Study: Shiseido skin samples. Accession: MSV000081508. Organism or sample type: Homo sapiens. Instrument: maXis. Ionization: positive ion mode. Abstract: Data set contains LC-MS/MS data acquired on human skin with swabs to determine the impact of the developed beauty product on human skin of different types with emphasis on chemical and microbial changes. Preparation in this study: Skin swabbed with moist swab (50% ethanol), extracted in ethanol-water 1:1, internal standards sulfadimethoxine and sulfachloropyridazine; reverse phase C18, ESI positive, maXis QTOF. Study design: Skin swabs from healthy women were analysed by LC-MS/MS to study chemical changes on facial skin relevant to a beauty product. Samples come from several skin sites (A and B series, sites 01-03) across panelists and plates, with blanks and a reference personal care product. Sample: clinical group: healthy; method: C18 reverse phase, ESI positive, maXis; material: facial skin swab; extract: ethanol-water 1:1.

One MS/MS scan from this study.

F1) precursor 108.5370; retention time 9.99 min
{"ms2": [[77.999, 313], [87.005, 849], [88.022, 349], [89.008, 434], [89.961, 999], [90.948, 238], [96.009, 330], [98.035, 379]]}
Reads as inorganic or metal-containing ion. This scan alone may not settle the call.
